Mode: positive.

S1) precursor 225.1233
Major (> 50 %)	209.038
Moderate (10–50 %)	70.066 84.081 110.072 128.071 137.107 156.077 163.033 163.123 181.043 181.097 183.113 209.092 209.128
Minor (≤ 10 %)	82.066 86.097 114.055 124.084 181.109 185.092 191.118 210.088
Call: Best ion formula, uncertain: C11H17N2O3+. This spectrum alone may not be enough to confirm it. It comes off at 196 s.

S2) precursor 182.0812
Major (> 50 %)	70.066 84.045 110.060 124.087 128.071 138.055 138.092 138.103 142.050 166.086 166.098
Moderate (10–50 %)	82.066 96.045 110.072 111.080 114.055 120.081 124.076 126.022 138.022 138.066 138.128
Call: Ion formula C9H12NO3+; adduct and structure open. A better scan would help confirm this. It comes off at 193 s.

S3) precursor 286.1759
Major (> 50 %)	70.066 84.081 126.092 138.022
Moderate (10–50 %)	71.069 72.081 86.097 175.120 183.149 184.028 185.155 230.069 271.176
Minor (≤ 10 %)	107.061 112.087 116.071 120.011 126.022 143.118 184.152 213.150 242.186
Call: Fragments: 183.149 C10H19N2O+, 126.092 C7H12NO+, 86.097 C5H12N+, 84.081 C5H10N+, 72.081 C4H10N+, 70.066 C4H8N+. C13H24N3O4+; most likely C13H23N3O4 as [M+H]+. No structure assigned. Likely class: Carboxylic acids and derivatives. It comes off at 187 s.
Ranked candidates for C13H23N3O4 [M+H]+: 19% Pro-Gly-Ile, CCC(C)C(NC(=O)CNC(=O)C1CCCN1)C(=O)O | 8% Leu-Pro-Gly, CC(C)CC(N)C(=O)N1CCCC1C(=O)NCC(=O)O | 5% Pro-Ile-Gly, CCC(C)C(NC(=O)C1CCCN1)C(=O)NCC(=O)O | 68% something else

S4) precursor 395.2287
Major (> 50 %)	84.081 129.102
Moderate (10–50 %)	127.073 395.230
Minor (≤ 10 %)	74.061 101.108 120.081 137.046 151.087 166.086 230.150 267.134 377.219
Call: Peaks explained: 137.046 C5H5N4O+, 129.102 C6H13N2O+, 84.081 C5H10N+. Tentatively Lys-Thr-Phe, CC(O)C(NC(=O)C(N)CCCCN)C(=O)NC(Cc1ccccc1)C(=O)O or a related isomer (C19H30N4O5, [M+H]+). Likely class: Polypeptides. It comes off at 196 s.
Ranked candidates for C19H30N4O5 [M+H]+: 43% Lys-Thr-Phe, CC(O)C(NC(=O)C(N)CCCCN)C(=O)NC(Cc1ccccc1)C(=O)O | 57% something else

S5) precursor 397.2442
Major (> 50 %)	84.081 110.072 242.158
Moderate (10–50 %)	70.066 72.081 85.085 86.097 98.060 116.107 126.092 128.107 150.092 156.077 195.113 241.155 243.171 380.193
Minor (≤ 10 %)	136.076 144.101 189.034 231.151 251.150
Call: Best ion formula, uncertain: C19H33N4O5+. This ion alone may not settle the call. It comes off at 194 s.

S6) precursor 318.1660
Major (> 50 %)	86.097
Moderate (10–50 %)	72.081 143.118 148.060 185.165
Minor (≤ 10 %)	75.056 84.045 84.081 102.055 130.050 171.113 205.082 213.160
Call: Assigned ions: 185.165 C10H21N2O+, 143.118 C7H15N2O+, 86.097 C5H12N+, 72.081 C4H10N+. Tentatively Leu-Gly-Glu, CC(C)CC(N)C(=O)NCC(=O)NC(CCC(=O)O)C(=O)O or a related isomer (C13H23N3O6, [M+H]+). Likely class: Polypeptides. It comes off at 194 s.

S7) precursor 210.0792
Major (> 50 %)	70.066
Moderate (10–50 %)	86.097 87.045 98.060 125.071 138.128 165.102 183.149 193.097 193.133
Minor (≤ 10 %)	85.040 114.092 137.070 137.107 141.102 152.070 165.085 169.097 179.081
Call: Fragment formulas: 98.060 C5H8NO+, 87.045 C4H7O2+, 86.097 C5H12N+, 70.066 C4H8N+. Best ion formula, uncertain: C7H16NO4S+. It comes off at 190 s.

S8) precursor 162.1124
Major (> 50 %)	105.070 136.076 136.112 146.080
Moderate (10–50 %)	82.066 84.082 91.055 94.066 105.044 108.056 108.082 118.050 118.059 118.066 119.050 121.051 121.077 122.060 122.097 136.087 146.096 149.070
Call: Main product ions: 108.082 C7H10N+, 94.066 C6H8N+. Best ion formula, uncertain: C7H16NO3+. Some main peaks are unassigned, so the spectrum may be mixed. It comes off at 197 s.

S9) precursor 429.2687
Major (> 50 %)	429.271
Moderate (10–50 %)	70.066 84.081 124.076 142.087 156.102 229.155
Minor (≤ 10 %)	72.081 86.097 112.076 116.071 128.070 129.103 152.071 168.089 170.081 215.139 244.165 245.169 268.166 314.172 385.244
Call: Low-mass fragments fit 170.081 C8H12NO3+, 152.071 C8H10NO2+, 142.087 C7H12NO2+, 129.103 C6H13N2O+, 124.076 C7H10NO+, 86.097 C5H12N+, 84.081 C5H10N+, 70.066 C4H8N+. It comes off at 192 s.

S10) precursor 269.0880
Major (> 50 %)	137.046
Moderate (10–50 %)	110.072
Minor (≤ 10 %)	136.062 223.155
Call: Fragments: 137.046 C5H5N4O+, 110.072 C5H8N3+. [M+H]+ of C10H12N4O5, probably Inosine, O=c1nc[nH]c2c1ncn2C1OC(CO)C(O)C1O. Likely class: Purine nucleosides. It comes off at 182 s.
Ranked candidates for C10H12N4O5 [M+H]+: 88% Inosine, O=c1nc[nH]c2c1ncn2C1OC(CO)C(O)C1O | 12% something else

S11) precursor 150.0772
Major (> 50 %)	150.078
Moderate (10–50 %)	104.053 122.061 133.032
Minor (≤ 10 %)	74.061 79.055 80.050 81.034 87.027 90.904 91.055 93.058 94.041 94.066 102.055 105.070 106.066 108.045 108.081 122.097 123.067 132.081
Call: C6H8N5+; most likely C6H7N5 as [M+H]+. No structure assigned. It comes off at 182 s.

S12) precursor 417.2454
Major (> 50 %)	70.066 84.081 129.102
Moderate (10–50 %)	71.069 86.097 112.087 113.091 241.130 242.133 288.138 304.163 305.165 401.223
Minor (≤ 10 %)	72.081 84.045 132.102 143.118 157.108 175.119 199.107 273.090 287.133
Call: C17H33N6O6+; most likely C17H32N6O6 as [M+H]+. No structure assigned. Likely class: Polypeptides. A better scan would help confirm this. It comes off at 186 s.

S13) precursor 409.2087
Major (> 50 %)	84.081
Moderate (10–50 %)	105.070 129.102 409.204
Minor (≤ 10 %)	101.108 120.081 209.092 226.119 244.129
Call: Main product ions: 129.102 C6H13N2O+, 84.081 C5H10N+. Tentatively Lys-Asp-Phe, NCCCCC(N)C(=O)NC(CC(=O)O)C(=O)NC(Cc1ccccc1)C(=O)O or a related isomer (C19H28N4O6, [M+H]+). It comes off at 192 s.
Ranked candidates for C19H28N4O6 [M+H]+: 30% Lys-Asp-Phe, NCCCCC(N)C(=O)NC(CC(=O)O)C(=O)NC(Cc1ccccc1)C(=O)O | 70% something else

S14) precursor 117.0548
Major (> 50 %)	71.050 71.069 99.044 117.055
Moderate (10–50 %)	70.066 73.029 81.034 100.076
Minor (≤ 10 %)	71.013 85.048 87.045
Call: Losses from the precursor: H2O to 99.044, 2 H2O to 81.034, CH2O2 to 71.050. Low-mass fragments fit 99.044 C5H7O2+, 73.029 C3H5O2+, 71.050 C4H7O+, 71.013 C3H3O2+. It comes off at 190 s.

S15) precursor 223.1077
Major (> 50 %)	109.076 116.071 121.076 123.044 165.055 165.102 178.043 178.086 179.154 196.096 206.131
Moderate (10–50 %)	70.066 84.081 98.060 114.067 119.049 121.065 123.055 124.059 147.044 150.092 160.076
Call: Peaks explained: 165.102 C9H13N2O+, 123.044 C7H7O2+, 109.076 C6H9N2+. C11H15N2O3+; most likely C11H14N2O3 as [M+H]+. No structure assigned. It comes off at 195 s.

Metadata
Acquired on: Q Exactive
Sample: extract: methanol; run type: medium control; medium: SY
Data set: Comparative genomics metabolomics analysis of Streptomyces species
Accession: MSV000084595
